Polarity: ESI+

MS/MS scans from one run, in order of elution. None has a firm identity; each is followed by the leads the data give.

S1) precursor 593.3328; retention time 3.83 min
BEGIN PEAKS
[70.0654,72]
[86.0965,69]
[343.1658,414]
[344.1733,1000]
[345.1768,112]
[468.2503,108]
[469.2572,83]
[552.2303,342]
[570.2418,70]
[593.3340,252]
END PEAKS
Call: Ion C33H45N4O6+, likely [M+H]+ of C33H44N4O6; structure open.
Fragment ions: m/z 70.0654 C4H8N+; m/z 86.0965 C5H12N+; m/z 343.1658 C19H23N2O4+; m/z 344.1733 C19H24N2O4+•; m/z 468.2503 C26H34N3O5+; m/z 593.3340 C33H45N4O6+ (precursor)
Ranked candidates for C33H44N4O6 [M+H]+: CCC1=C(C)C(Cc2[nH]c(C=C3N=C(CC4NC(=O)C(C)C4CC)C(C)=C3CCC(=O)O)c(CCC(=O)O)c2C)NC1=O (in silico) (16%); not listed (84%)

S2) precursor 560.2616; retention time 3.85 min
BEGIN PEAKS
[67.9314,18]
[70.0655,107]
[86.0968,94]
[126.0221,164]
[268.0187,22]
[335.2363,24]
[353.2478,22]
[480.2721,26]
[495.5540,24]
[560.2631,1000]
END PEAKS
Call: By mass alone: 86.0968 C5H12N+, 70.0655 C4H8N+. Possible markers: 86.0968 (leucine or isoleucine immonium), 70.0655 (proline immonium). Formula candidates: C29H42N3O4S2+ (score 0.16, explains 85%).

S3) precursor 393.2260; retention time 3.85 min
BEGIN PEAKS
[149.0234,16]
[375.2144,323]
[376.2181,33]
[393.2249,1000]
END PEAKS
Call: Tentatively 6-keto-PGF1a, CCCCCC(O)C=CC1C(O)CC(O)C1CC(=O)CCCCC(=O)O (C20H34O6, [M+Na]+).
Fragment ions: m/z 149.0234 C8H5O3+; m/z 375.2144 C20H32NaO5+ (H2O lost); m/z 393.2249 C20H34NaO6+ (precursor)
Ranked candidates for C20H34O6 [M+Na]+: 6-keto-PGF1a, CCCCCC(O)C=CC1C(O)CC(O)C1CC(=O)CCCCC(=O)O (65%); TXB2, CCCCCC(O)C=CC1OC(O)CC(O)C1CC=CCCCC(=O)O (12%); 19R-Hydroxy-PGE1, CC(O)CCCC(O)C=CC1C(O)CC(=O)C1CCCCCCC(=O)O (6%); not listed (17%)

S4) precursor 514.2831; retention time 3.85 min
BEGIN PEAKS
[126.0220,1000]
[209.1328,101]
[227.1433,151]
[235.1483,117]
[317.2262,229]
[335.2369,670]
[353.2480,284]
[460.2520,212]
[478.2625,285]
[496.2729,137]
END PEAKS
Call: Tentatively 7-oxo-taurodeoxycholate, CC(CCC(=O)NCCS(=O)(=O)O)C1CCC2C3C(=O)CC4CC(O)CCC4(C)C3CC(O)C12C (C26H43NO7S, [M+H]+).
Fragment ions: m/z 126.0220 C2H8NO3S+; m/z 209.1328 C16H17+; m/z 227.1433 C16H19O+; m/z 235.1483 C18H19+; m/z 317.2262 C24H29+; m/z 335.2369 C24H31O+; m/z 353.2480 C24H33O2+; m/z 460.2520 C26H38NO4S+ (3 H2O lost); m/z 478.2625 C26H40NO5S+ (2 H2O lost); m/z 496.2729 C26H42NO6S+ (H2O lost)
Ranked candidates for C26H43NO7S [M+H]+: 7-oxo-taurodeoxycholate, CC(CCC(=O)NCCS(=O)(=O)O)C1CCC2C3C(=O)CC4CC(O)CCC4(C)C3CC(O)C12C (54%); not listed (46%)

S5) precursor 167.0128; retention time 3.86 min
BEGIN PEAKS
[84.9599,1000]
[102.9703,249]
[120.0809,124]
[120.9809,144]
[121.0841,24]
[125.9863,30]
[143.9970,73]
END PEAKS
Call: Reads as calcium adduct ion (CaC5H7N2O2+).

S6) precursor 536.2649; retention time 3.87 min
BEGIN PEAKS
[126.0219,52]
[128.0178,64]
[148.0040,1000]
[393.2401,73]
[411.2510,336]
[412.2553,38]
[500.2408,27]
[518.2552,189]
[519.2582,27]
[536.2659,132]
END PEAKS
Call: [M+Na]+ of C26H43NO7S; a weak lead is CC(CCC(=O)NCCS(=O)(=O)O)C1CCC2C3C(O)CC4CC(O)CCC4(C)C3CC(=O)C12C or something close to it. Likely class: Steroids and steroid derivatives.
Fragment ions: m/z 126.0219 C2H8NO3S+; m/z 411.2510 C24H36NaO4+; m/z 518.2552 C26H41NNaO6S+ (H2O lost); m/z 536.2659 C26H43NNaO7S+ (precursor)

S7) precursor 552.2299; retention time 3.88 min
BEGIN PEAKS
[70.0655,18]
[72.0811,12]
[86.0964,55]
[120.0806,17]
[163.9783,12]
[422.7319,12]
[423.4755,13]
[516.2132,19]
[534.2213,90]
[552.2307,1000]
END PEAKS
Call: Mass differences fit H2O to 534.2213. Formula candidates: C20H40N3NaO11P+ (score 0.60, explains 63%); C27H35N3NaO8+ (score 0.12, explains 60%). If right, neutral C20H40N3O11P, [M+Na]+. Assuming C20H40N3NaO11P+: main product ions: 534.2213 C20H38N3NaO10P+, 120.0806 C8H10N+, 86.0964 C5H12N+, 72.0811 C4H10N+, 70.0655 C4H8N+.

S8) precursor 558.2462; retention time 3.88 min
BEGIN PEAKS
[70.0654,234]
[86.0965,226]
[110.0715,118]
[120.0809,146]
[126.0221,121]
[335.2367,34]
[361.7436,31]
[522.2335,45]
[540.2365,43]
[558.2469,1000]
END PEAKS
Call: Mass differences fit H2O to 540.2365. By mass alone: 120.0809 C8H10N+, 110.0715 C5H8N3+, 86.0965 C5H12N+, 70.0654 C4H8N+. Possible markers: 120.0809 (phenylalanine immonium), 110.0715 (histidine immonium), 86.0965 (leucine or isoleucine immonium). Formula candidates: C28H36N3O9+ (score 0.12, explains 81%).
